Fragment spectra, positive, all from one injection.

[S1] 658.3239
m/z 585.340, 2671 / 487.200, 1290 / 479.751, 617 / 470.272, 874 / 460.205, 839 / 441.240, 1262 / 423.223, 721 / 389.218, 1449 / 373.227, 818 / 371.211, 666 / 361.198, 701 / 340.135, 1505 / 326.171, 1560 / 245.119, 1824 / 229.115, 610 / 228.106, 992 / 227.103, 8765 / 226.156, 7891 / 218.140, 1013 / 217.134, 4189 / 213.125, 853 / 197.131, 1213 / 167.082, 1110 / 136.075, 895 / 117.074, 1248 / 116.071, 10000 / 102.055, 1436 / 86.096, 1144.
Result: By mass alone: 116.071 C5H10NO2+, 102.055 C4H8NO2+, 86.096 C5H12N+. Eluted at 177 s.

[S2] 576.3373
m/z 566.302, 412 / 509.222, 376 / 499.247, 369 / 471.170, 369 / 460.198, 376 / 433.289, 739 C21H41N2O7+ / 377.927, 362 / 367.189, 682 / 348.194, 909 / 330.183, 2180 C18H24N3O3+ / 302.189, 476 C22H24N+ / 251.174, 526 / 241.195, 384 / 214.139, 355 / 213.124, 447 C10H17N2O3+ / 207.111, 497 / 201.120, 1108 / 187.109, 1371 C8H15N2O3+ / 183.110, 426 C4H15N4O4+ / 173.088, 355 / 159.071, 384 / 154.157, 625 / 129.103, 1051 C6H13N2O+ / 128.072, 384 / 120.081, 10000 C8H10N+ / 117.078, 376 / 116.070, 852 C5H10NO2+ / 97.027, 384.
Result: Ion formula probably C29H46N5O7+. A better scan would help confirm this. Eluted at 184 s.

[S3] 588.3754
m/z 588.379, 1153 C31H50N5O6+ (precursor) / 558.028, 1528 / 524.254, 1127 / 476.015, 1140 / 471.306, 1309 C22H41N5O6+• / 455.987, 842 / 444.309, 868 / 443.304, 2163 / 442.310, 1075 / 441.306, 894 C22H41N4O5+ / 393.968, 855 / 358.211, 6348 / 324.231, 1814 / 313.200, 1101 / 246.128, 1671 C18H16N+ / 245.131, 10000 / 231.175, 3562 C16H23O+ / 227.177, 2306 C12H23N2O2+ / 219.115, 958 C12H15N2O2+ / 217.136, 5259 / 211.145, 5298 C11H19N2O2+ / 199.181, 1787 C11H23N2O+ / 195.109, 920 C5H15N4O4+ / 184.150, 1528 / 183.150, 6724 C10H19N2O+ / 120.082, 3018 / 116.068, 1153 / 86.096, 7603 C5H12N+.
Result: Ion formula probably C31H50N5O6+. A better scan would help confirm this. Eluted at 191 s.
Possible structures for C31H49N5O6 [M+H]+ (probability): 0.08 CCC(C)C(NC(=O)C(NC(=O)C1CCCN1C(=O)C(N)Cc1ccccc1)C(C)CC)C(=O)NC(C(=O)O)C(C)C; 0.07 CCC(C)C(NC(=O)C1CCCN1C(=O)C(N)Cc1ccccc1)C(=O)NC(CC(C)C)C(=O)NC(C(=O)O)C(C)C; 0.03 CCC(C)C(NC(=O)C1CCCN1C(=O)C(N)Cc1ccccc1)C(=O)NC(C(=O)NC(CC(C)C)C(=O)O)C(C)C (in silico); 0.82 other

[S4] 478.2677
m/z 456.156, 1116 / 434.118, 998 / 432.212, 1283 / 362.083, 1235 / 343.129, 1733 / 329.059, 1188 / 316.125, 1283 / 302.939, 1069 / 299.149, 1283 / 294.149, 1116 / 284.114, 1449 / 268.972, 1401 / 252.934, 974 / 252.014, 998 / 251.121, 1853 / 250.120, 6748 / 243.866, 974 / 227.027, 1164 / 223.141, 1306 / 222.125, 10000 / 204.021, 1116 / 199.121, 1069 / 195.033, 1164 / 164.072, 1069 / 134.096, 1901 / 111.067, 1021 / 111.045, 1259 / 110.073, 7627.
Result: By mass alone: 134.096 C9H12N+, 111.045 C6H7O2+. Eluted at 194 s.

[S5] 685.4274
m/z 685.428, 3457 C36H57N6O7+ (precursor) / 682.333, 1462 / 622.040, 1569 / 531.219, 1915 / 456.264, 4814 C24H34N5O4+ / 455.262, 1968 C20H35N6O6+ / 453.244, 2340 C20H33N6O6+ / 442.312, 1649 C31H40NO+ / 441.304, 5503 C17H41N6O7+ / 370.973, 1489 / 358.210, 1595 C15H28N5O5+ / 347.911, 1729 / 342.180, 1995 / 324.231, 2074 / 296.886, 1462 / 245.133, 4521 C19H17+ / 235.079, 1489 / 231.173, 5107 C14H21N3+• / 217.136, 5693 / 211.145, 10000 C11H19N2O2+ / 201.125, 1516 C9H17N2O3+ / 183.150, 3831 C10H19N2O+ / 167.081, 1437 C8H11N2O2+ / 165.020, 1649 C8H5O4+ / 126.058, 2048 / 121.083, 1543 / 86.096, 3909 C5H12N+ / 84.082, 1968.
Result: Ion formula probably C36H57N6O7+. Eluted at 199 s.
Possible structures for C36H56N6O7 [M+H]+ (probability): 0.34 CCC(C)C(NC(=O)C(NC(=O)C1CCCN1C(=O)C(Cc1ccccc1)NC(=O)C1CCCN1)C(C)CC)C(=O)NC(C(=O)O)C(C)C; 0.03 CCC(C)C(N)C(=O)N1CCCC1C(=O)NC(Cc1ccccc1)C(=O)N1CCCC1C(=O)NC(CC(C)C)C(=O)NC(C(=O)O)C(C)C (in silico); 0.63 other

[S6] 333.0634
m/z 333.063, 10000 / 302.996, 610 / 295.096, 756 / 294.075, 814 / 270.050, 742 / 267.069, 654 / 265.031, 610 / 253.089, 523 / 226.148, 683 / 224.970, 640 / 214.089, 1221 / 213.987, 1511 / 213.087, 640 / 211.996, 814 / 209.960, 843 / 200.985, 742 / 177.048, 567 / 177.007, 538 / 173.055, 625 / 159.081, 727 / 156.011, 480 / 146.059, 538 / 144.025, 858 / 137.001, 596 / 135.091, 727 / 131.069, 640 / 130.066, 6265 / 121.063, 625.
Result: By mass alone: 135.091 C8H11N2+, 130.066 C9H8N+. Commonly read as 130.066 (indole methylene), though other structures fit. Eluted at 204 s.

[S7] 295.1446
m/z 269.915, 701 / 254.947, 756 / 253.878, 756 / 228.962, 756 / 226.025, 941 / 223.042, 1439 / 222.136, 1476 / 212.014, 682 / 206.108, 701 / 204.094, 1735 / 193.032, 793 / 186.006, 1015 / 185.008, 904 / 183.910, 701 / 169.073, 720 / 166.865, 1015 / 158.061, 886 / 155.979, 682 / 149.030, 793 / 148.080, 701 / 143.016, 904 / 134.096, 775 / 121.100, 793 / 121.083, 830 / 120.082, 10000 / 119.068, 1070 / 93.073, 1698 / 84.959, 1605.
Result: C18H19N2O2+; most likely C18H18N2O2 as [M+H]+. No structure assigned. Much of the strong signal is not assigned to this ion. Eluted at 209 s.

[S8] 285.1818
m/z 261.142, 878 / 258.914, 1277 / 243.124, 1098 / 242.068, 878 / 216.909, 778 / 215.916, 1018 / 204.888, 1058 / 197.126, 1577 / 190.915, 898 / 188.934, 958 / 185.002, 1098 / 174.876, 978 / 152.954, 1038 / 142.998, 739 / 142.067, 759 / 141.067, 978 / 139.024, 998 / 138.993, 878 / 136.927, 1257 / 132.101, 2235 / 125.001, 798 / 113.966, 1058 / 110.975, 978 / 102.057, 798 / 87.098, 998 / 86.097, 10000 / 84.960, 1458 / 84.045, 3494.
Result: Ion formula probably C14H25N2O4+. Eluted at 212 s.

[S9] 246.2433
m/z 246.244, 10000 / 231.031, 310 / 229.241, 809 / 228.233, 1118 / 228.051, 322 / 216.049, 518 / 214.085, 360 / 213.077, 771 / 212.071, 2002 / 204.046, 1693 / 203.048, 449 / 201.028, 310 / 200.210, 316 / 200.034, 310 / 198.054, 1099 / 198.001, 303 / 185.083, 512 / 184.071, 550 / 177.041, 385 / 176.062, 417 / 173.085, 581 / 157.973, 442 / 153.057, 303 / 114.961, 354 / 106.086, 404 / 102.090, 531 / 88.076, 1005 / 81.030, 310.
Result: Ion formula probably C14H32NO2+. Eluted at 219 s.

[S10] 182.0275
m/z 182.027, 9160 C8H8NO2S+ (precursor) / 159.968, 611 / 154.034, 454 / 152.983, 625 / 141.963, 753 / 141.920, 540 / 140.951, 1136 / 138.034, 1761 / 137.028, 3792 / 136.936, 497 / 136.021, 6323 C7H6NS+ loss of CH2O2 / 134.947, 824 / 134.933, 767 / 131.975, 540 / 122.082, 625 / 118.943, 1037 / 115.006, 668 / 113.965, 1136 C3NO2S+ loss of C5H8 / 104.050, 10000 C7H6N+ loss of CH2O2S / 102.949, 526 / 100.895, 369 / 98.952, 909 / 97.970, 1293 C3NOS+ loss of C5H8O / 92.047, 540 / 91.055, 682 C7H7+ loss of CHNO2S / 85.946, 554 / 80.048, 540 / 78.997, 639.
Result: C8H8NO2S+; most likely C8H7NO2S as [M+H]+. No structure assigned. Eluted at 230 s.
Possible structures for C8H7NO2S [M+H]+ (probability): 0.05 2H-thieno[3,2-b]pyridine-4-carboxylic acid, O=C(O)N1C=CC=C2SCC=C21; 0.04 [1,3]thiazolo[3,2-a]pyridine-8a-carboxylic acid, O=C(O)C12C=CC=CN1C=CS2; 0.04 2-methyl-2H-thieno[3,2-b]pyrrole-5-carboxylic acid, CC1C=C2N=C(C(=O)O)C=C2S1; 0.04 3-pyridin-3-yl-2-sulfanylprop-2-enoic acid, O=C(O)C(S)=Cc1cccnc1; 0.83 other

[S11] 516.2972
m/z 463.281, 2134 / 462.264, 5889 / 462.134, 1166 / 368.960, 1305 / 338.255, 2766 C16H36NO6+ / 337.258, 10000 / 319.241, 4841 C24H31+ / 249.174, 1047 / 241.200, 2312 C15H29S+ / 231.169, 1087 / 228.147, 1423 / 227.144, 3083 C16H19O+ / 226.164, 1423 C13H24NS+ / 222.081, 1008 C8H16NO4S+ / 215.179, 1226 C16H23+ / 213.165, 1522 C16H21+ / 211.143, 1740 / 209.132, 1957 C16H17+ / 191.026, 1028 / 187.114, 1324 C10H19OS+ / 185.097, 1008 C13H13O+ / 183.118, 1443 C14H15+ / 176.926, 1008 / 159.116, 1364 / 136.934, 1047 / 126.022, 5098 C2H8NO3S+ / 119.089, 1047 C6H15S+ / 95.086, 2015 C7H11+.
Result: [M+H]+ of C26H45NO7S; probably Taurocholic acid, CC(CCC(=O)NCCS(=O)(=O)O)C1CCC2C3C(O)CC4CC(O)CCC4(C)C3CC(O)C12C or a near isomer. Likely class: Steroids and steroid derivatives. Eluted at 237 s.

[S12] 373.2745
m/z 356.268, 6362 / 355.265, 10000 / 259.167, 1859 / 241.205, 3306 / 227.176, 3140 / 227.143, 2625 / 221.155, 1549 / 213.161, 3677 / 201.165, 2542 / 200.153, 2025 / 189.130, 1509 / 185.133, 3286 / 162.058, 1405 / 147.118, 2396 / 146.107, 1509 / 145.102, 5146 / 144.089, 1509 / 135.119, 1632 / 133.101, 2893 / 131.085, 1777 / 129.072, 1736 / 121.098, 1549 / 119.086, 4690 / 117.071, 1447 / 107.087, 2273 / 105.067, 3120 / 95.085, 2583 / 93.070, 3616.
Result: cholic acid, CC(CCC(=O)O)C1CCC2C3C(O)CC4CC(O)CCC4(C)C3CC(O)C12C or a close isomer (C24H40O5, [M+H-2H2O]+). Eluted at 240 s.

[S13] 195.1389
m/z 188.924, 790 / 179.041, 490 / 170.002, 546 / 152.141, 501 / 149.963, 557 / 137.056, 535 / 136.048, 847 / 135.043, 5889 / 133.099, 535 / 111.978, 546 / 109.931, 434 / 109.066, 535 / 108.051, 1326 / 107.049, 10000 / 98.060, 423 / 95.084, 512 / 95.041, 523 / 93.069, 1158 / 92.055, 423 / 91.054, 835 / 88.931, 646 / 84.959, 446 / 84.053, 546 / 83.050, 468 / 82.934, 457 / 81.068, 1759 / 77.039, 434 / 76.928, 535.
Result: C12H19O2+; most likely C12H18O2 as [M+H]+. No structure assigned. Eluted at 246 s.

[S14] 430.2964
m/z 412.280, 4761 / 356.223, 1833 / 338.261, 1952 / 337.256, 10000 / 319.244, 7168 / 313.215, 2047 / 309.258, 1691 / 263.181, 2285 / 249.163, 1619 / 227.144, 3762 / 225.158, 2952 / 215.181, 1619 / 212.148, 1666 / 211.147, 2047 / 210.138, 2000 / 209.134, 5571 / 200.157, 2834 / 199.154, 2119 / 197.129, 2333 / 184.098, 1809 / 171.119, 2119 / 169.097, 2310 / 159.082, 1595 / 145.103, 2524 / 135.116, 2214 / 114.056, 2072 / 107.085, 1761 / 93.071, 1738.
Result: Ion formula C26H40NO4+; adduct and structure open. Eluted at 255 s.

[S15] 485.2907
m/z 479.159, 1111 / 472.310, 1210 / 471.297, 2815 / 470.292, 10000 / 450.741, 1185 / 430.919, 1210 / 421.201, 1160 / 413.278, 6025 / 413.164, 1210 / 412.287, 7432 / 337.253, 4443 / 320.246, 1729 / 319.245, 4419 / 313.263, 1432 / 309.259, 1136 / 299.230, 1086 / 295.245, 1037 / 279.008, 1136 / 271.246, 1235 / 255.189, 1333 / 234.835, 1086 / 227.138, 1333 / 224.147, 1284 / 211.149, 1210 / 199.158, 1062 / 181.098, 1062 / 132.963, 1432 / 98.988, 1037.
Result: Ion formula probably C27H42NaO6+. A better scan would help confirm this. Much of the strong signal is not assigned to this ion. Eluted at 256 s.

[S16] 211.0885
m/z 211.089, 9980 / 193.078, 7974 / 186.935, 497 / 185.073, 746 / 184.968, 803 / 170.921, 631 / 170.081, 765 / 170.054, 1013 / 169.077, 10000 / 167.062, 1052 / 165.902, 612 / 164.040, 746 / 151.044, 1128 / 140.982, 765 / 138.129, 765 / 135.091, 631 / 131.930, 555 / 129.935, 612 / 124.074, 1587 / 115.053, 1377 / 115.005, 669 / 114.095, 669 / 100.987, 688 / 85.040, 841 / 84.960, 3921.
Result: Losses from the precursor: H2O to 193.078. By mass alone: 135.091 C8H11N2+, 85.040 C3H5N2O+. Eluted at 264 s.

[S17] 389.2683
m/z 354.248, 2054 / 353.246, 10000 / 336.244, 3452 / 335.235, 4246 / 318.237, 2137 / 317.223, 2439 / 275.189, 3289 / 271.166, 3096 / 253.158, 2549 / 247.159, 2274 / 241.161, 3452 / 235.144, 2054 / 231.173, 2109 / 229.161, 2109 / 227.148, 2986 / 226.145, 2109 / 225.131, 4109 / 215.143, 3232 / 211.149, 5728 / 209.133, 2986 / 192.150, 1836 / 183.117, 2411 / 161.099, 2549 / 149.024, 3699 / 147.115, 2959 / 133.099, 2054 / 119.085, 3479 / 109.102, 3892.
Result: Ion formula C24H37O4+; adduct and structure open. Much of the strong signal is not assigned to this ion. Eluted at 265 s.

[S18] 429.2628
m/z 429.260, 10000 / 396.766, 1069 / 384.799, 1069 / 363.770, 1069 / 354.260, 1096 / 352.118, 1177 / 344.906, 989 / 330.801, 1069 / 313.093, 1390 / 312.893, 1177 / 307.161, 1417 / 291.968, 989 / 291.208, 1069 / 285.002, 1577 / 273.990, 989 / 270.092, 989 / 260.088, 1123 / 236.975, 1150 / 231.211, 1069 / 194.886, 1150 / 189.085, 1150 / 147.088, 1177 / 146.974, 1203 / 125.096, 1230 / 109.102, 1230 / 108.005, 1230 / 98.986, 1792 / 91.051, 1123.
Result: Ion formula probably C24H38NaO5+. A better scan would help confirm this. Much of the strong signal is not assigned to this ion. Eluted at 265 s.

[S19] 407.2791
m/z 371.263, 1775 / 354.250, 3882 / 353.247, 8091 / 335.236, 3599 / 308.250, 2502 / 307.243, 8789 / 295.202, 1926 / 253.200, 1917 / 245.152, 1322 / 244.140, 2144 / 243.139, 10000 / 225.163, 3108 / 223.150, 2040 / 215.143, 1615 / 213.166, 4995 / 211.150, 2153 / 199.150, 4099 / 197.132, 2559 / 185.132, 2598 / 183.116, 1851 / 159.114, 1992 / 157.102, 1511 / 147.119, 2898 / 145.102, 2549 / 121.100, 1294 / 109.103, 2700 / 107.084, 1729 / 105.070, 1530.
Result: Ion formula C24H39O5+; adduct and structure open. A better scan would help confirm this. Eluted at 268 s.

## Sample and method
Source: Bacteroides stercoris
Mass spectrometer: maXis
Sample: medium: fecal culture medium with bile salts; material: bacterial culture; strain: Bacteroides stercoris CC31F; method: polar C18 reverse phase, positive ESI, maXis Q-ToF; extract: methanol; time: 72 h anaerobic incubation
Title: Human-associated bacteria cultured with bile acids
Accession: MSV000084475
